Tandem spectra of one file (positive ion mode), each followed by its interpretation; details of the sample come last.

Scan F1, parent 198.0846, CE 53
198.0854 (100, C6H13N3NaO3+ precursor), 153.0637 (46, C5H10N2NaO2+ (CH3NO lost)), 138.0535 (43, C5H9NNaO2+ (CH4N2O lost)), 82.8972 (15), 60.0804 (14, C3H10N+)
Interpretation: [M+Na]+ of C6H13N3O3; a weak lead is Citrulline, NC(=O)NCCCC(N)C(=O)O or something close to it. Class: Carboxylic acids and derivatives. Estimated probability 0.52. Eluted at 12.6 min.
Structure candidates for C6H13N3O3 [M+Na]+, most likely first: Citrulline, NC(=O)NCCCC(N)C(=O)O: 41%; none of these: 59%

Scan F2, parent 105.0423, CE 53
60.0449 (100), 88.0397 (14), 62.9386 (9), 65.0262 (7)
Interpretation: Ion formula C4H6N2Na+; adduct and structure open. This ion alone may not settle the call. Some main peaks are unassigned, so the spectrum may be mixed. Eluted at 12.9 min.

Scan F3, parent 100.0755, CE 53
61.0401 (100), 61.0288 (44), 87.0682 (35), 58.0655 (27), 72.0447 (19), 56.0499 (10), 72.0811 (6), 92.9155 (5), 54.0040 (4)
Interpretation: Ion formula C5H10NO+; adduct and structure open. Some main peaks are unassigned, so the spectrum may be mixed. Eluted at 14.3 min.

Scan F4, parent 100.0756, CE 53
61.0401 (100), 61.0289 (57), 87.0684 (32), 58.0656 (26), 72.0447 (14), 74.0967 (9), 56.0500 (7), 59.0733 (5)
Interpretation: Ion formula C5H10NO+; adduct and structure open. Some main peaks are unassigned, so the spectrum may be mixed. Eluted at 15.6 min.

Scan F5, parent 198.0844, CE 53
70.0654 (100, C4H8N+), 115.0871 (30, C5H11N2O+ (CH2NNaO2 lost)), 154.0679 (27), 182.0620 (24), 158.0922 (16, C6H12N3O2+ (HNaO lost)), 139.0554 (14), 185.7764 (12), 91.9517 (12)
Interpretation: [M+Na]+ of C6H13N3O3, probably Citrulline, NC(=O)NCCCC(N)C(=O)O. Class: Carboxylic acids and derivatives. This ion alone may not settle the call. Estimated probability 0.80. Eluted at 12.7 min.

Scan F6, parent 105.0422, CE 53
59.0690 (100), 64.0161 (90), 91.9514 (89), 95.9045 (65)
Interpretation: Best ion formula, uncertain: C4H6N2Na+. Eluted at 13.7 min.

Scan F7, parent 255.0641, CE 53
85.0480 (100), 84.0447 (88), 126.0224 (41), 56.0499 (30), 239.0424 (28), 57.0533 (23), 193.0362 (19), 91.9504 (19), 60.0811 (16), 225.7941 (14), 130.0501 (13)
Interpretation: Ion formula C7H15N2O6S+; adduct and structure open. Eluted at 13.4 min.

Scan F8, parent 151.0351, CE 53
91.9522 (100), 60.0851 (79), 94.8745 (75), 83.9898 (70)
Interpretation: Reads as magnesium adduct ion (MgC5H7N2O2+). This scan alone may not settle the call. Estimated probability 0.79. Eluted at 14.7 min.

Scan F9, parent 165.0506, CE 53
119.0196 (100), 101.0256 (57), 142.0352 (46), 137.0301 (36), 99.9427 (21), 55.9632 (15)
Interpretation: Reads as magnesium adduct ion (MgC6H9N2O2+). This scan alone may not settle the call. Estimated probability 0.79. Eluted at 15.0 min.

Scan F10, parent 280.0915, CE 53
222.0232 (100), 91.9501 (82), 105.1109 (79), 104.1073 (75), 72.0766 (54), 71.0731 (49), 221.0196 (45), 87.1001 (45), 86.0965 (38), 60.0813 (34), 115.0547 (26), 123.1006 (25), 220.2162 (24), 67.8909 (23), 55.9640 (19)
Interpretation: Ion formula C8H20NNaO6P+; adduct and structure open. Some main peaks are unassigned, so the spectrum may be mixed. Eluted at 13.9 min.

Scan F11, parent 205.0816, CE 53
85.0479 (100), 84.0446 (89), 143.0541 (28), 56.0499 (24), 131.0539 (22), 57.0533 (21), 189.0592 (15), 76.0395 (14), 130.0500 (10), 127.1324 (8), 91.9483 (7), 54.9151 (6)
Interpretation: Likely formula C7H12N2O5 ([M+H]+, ion C7H13N2O5+). Some main peaks are unassigned, so the spectrum may be mixed. Eluted at 12.6 min.

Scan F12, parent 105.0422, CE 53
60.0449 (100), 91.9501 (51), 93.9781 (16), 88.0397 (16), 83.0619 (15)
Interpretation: Best ion formula, uncertain: C4H6N2Na+. This ion alone may not settle the call. Some main peaks are unassigned, so the spectrum may be mixed. Eluted at 13.4 min.

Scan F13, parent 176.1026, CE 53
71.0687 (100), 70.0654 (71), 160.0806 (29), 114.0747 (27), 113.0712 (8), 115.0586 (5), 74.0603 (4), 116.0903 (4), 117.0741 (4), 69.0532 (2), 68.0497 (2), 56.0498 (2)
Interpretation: [M+H]+ of C6H13N3O3, probably Citrulline, NC(=O)NCCCC(N)C(=O)O. Some main peaks are unassigned, so the spectrum may be mixed. Eluted at 12.7 min.

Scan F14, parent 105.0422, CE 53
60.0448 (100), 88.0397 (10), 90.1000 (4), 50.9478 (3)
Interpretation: Best ion formula, uncertain: C4H6N2Na+. This ion alone may not settle the call. Some main peaks are unassigned, so the spectrum may be mixed. Eluted at 12.5 min.

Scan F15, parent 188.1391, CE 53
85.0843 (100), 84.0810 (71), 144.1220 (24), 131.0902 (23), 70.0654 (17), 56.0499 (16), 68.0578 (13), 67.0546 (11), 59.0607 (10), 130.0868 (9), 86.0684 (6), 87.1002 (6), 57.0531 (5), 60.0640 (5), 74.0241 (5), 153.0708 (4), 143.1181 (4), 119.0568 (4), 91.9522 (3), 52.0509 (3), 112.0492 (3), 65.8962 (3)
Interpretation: Ion formula C8H18N3O2+; adduct and structure open. Some main peaks are unassigned, so the spectrum may be mixed. Eluted at 15.3 min.

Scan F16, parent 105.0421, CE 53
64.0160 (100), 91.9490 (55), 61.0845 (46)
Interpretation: Ion formula C4H6N2Na+; adduct and structure open. This ion alone may not settle the call. Eluted at 12.6 min.

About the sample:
Organism: Rattus norvegicus
MS platform: Thermo Q Exactive Orbitrap
Dose: 15 mg/kg/day
Health: control (group housed)
Treatment: fluoxetine
Time: 3 weeks treatment
Material: serum
Run details: group: Control
Title: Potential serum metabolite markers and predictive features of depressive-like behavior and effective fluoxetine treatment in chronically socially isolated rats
